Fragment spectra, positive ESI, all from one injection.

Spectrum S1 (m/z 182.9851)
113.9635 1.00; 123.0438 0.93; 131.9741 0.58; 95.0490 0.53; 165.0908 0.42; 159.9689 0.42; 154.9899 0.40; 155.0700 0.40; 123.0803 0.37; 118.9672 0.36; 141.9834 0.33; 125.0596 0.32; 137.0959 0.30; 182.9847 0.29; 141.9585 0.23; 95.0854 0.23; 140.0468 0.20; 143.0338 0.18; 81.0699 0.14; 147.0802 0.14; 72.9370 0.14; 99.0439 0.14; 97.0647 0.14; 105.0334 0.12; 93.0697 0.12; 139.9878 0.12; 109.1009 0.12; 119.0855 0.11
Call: Reads as iron adduct ion (FeC5H7N2O2+). A better scan would help confirm this. Estimated probability 0.92. RT = 358 s

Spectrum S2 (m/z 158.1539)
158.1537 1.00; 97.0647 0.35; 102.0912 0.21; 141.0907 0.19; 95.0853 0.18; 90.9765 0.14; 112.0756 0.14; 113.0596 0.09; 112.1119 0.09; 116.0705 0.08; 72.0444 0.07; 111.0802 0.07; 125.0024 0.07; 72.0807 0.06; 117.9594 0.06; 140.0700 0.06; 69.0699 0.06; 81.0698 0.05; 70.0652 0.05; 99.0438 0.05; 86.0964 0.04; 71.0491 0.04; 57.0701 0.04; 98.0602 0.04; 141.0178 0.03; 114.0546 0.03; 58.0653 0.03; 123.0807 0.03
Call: C9H20NO+; most likely C9H19NO as [M+H]+. No structure assigned. RT = 361 s

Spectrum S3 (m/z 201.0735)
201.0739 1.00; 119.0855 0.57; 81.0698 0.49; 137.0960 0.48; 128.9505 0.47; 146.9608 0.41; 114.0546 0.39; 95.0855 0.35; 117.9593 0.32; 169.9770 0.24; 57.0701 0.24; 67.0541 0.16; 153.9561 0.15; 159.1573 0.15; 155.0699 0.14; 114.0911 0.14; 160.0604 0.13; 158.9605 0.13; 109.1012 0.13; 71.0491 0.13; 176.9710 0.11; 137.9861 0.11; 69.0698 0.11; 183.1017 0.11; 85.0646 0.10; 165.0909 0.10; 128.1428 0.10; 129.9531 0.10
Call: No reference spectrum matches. No confident formula. Low-mass fragments fit 160.0604 C6H10NO4+, 155.0699 C8H11O3+, 85.0646 C5H9O+, 71.0491 C4H7O+, 69.0698 C5H9+, 57.0701 C4H9+. RT = 362 s

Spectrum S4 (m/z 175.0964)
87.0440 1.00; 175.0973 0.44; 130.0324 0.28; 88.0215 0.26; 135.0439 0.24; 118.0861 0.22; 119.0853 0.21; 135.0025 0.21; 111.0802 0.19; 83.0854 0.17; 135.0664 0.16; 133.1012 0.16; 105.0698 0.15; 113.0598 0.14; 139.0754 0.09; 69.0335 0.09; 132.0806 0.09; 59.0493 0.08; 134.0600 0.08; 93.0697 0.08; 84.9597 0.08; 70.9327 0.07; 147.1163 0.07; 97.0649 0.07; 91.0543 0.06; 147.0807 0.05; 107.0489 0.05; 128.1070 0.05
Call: C8H15O4+; most likely C8H14O4 as [M+H]+. No structure assigned. RT = 357 s

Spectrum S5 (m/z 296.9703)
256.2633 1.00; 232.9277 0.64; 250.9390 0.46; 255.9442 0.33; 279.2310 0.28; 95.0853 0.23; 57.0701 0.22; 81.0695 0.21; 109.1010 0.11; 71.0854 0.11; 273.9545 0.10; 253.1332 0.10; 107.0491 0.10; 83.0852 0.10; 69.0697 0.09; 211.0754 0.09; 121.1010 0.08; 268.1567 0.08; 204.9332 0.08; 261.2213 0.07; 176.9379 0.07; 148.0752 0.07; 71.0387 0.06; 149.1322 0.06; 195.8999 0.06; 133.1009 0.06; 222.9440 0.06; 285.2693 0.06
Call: Reads as inorganic or metal-containing ion. A better scan would help confirm this. Estimated probability 0.78. RT = 362 s

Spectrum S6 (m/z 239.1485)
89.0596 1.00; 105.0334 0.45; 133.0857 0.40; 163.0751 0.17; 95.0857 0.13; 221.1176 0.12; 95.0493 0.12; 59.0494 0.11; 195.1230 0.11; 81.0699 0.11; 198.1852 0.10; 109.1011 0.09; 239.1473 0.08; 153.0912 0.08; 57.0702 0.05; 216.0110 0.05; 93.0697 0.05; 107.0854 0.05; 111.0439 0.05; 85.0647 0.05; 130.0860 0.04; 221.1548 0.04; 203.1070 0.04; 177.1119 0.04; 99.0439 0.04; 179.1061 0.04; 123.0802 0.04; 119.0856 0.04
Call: Tentatively pentaethylene glycol, OCCOCCOCCOCCOCCO or a related isomer (C10H22O6, [M+H]+). Likely class: Organooxygen compounds. Estimated probability 0.69. RT = 351 s.
Chance of each structure for C10H22O6 [M+H]+: 31% pentaethylene glycol, OCCOCCOCCOCCOCCO; 69% not listed
Peak formulas, by exact mass: m/z 239.1473 C10H23O6+ precursor; m/z 195.1230 C8H19O5+ (C2H4O lost); m/z 177.1119 C8H17O4+ (C2H6O2 lost); m/z 153.0912 C9H13O2+ (CH10O4 lost); m/z 133.0857 C6H13O3+ (C4H10O3 lost); m/z 111.0439 C6H7O2+ (C4H16O4 lost); m/z 109.1011 C8H13+ (C2H10O6 lost); m/z 107.0854 C8H11+ (C2H12O6 lost); m/z 105.0334 C7H5O+ (C3H18O5 lost); m/z 95.0857 C7H11+ (C3H12O6 lost); m/z 95.0493 C6H7O+ (C4H16O5 lost); m/z 93.0697 C7H9+ (C3H14O6 lost); m/z 89.0596 C4H9O2+ (C6H14O4 lost); m/z 85.0647 C5H9O+ (C5H14O5 lost); m/z 81.0699 C6H9+ (C4H14O6 lost); m/z 59.0494 C3H7O+ (C7H16O5 lost); m/z 57.0702 C4H9+ (C6H14O6 lost)

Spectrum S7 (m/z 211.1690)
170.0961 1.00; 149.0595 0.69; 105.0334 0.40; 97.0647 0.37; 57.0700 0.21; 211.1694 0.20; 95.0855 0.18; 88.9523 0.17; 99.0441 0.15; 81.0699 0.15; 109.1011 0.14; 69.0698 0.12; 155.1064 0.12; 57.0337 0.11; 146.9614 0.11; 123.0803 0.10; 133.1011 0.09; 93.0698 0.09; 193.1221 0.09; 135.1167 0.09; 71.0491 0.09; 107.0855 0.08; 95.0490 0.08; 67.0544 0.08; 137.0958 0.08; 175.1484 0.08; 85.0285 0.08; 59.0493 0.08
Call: C13H23O2+; most likely C13H22O2 as [M+H]+. No structure assigned. RT = 354 s

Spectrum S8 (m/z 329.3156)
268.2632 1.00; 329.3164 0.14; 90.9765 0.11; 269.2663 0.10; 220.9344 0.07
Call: [M+H]+ of C19H40N2O2; probably N,N-dimethyl-3-(tetradecanoylamino)propan-1-amine oxide, CCCCCCCCCCCCCC(=O)NCCC[N+](C)(C)[O-] or a near isomer. Likely class: Fatty Acyls. Estimated probability 0.70. RT = 353 s.
Chance of each structure for C19H40N2O2 [M+H]+: 70% N,N-dimethyl-3-(tetradecanoylamino)propan-1-amine oxide, CCCCCCCCCCCCCC(=O)NCCC[N+](C)(C)[O-]; 30% not listed
Peak formulas, by exact mass: m/z 329.3164 C19H41N2O2+ precursor; m/z 268.2632 C17H34NO+ (C2H7NO lost)

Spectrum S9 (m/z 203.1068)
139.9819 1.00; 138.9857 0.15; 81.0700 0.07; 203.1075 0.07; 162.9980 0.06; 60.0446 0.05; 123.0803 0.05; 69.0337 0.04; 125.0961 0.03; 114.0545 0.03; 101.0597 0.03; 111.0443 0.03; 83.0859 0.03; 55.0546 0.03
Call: Ion formula probably C13H15O2+. Possibly formed in the source. Much of the strong signal is not assigned to this ion. RT = 359 s

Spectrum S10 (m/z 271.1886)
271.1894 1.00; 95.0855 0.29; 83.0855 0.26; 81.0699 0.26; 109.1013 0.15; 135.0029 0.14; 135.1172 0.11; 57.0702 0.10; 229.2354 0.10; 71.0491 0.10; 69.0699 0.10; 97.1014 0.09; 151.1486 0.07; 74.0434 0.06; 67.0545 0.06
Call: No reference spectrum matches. No confident formula. Low-mass fragments fit 109.1013 C8H13+, 95.0855 C7H11+, 83.0855 C6H11+, 81.0699 C6H9+, 71.0491 C4H7O+, 69.0699 C5H9+, 67.0545 C5H7+, 57.0702 C4H9+. RT = 358 s

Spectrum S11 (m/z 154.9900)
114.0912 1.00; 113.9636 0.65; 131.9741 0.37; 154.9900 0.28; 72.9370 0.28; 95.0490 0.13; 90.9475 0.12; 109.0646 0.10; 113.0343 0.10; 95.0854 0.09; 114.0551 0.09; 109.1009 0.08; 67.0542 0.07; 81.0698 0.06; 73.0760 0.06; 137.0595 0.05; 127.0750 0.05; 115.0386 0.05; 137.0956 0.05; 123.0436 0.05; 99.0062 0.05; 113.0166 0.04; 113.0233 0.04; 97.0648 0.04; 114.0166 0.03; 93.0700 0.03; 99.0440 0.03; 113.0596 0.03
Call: Reads as iron adduct ion (FeC4H7N2O+). A better scan would help confirm this. Estimated probability 0.94. RT = 356 s

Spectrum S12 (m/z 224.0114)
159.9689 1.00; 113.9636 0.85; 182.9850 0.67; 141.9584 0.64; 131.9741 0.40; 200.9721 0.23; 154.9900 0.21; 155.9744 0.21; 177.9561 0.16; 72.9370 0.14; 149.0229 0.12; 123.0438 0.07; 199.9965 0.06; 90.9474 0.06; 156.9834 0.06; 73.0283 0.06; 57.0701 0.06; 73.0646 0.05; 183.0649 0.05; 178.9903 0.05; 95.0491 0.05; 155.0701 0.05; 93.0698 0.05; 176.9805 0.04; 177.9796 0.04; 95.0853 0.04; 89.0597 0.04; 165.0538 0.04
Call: Reads as iron adduct ion (FeC7H10N3O2+). Estimated probability 0.86. RT = 352 s

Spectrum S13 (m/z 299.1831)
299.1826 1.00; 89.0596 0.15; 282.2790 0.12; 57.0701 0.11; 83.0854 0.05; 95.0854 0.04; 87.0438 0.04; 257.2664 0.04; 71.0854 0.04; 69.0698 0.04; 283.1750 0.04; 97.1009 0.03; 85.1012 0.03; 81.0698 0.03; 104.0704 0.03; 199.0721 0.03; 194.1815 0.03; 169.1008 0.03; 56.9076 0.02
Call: Ion formula probably C14H28NaO5+. This ion alone may not settle the call. Estimated probability 0.59. RT = 361 s.
Peak formulas, by exact mass: m/z 299.1826 C14H28NaO5+ precursor; m/z 97.1009 C7H13+; m/z 95.0854 C7H11+; m/z 89.0596 C4H9O2+; m/z 87.0438 C4H7O2+; m/z 85.1012 C6H13+; m/z 83.0854 C6H11+; m/z 81.0698 C6H9+; m/z 71.0854 C5H11+; m/z 69.0698 C5H9+; m/z 57.0701 C4H9+

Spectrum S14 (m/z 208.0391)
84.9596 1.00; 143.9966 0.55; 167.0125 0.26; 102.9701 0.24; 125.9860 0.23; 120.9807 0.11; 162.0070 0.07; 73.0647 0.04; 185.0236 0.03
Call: Reads as calcium adduct ion (CaC7H10N3O2+). A better scan would help confirm this. Estimated probability 0.79. RT = 349 s

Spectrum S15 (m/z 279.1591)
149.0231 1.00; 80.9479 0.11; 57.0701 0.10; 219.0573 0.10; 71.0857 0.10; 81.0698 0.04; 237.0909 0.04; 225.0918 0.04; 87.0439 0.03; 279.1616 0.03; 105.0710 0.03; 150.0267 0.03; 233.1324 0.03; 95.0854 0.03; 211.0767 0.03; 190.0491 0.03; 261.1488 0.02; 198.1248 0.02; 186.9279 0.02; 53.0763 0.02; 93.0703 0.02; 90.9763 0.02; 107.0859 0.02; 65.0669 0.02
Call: Tentatively Dibutyl phthalate, CCCCOC(=O)c1ccccc1C(=O)OCCCC or a related isomer (C16H22O4, [M+H]+). Likely class: Benzene and substituted derivatives. Estimated probability 0.63. RT = 360 s.
Chance of each structure for C16H22O4 [M+H]+: 63% Dibutyl phthalate, CCCCOC(=O)c1ccccc1C(=O)OCCCC; 8% Diisobutyl phthalate, CC(C)COC(=O)c1ccccc1C(=O)OCC(C)C; 29% not listed
Peak formulas, by exact mass: m/z 279.1616 C16H23O4+ precursor; m/z 149.0231 C8H5O3+ (C8H18O lost); m/z 71.0857 C5H11+; m/z 57.0701 C4H9+

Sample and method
Mass spectrometer: Q Exactive
This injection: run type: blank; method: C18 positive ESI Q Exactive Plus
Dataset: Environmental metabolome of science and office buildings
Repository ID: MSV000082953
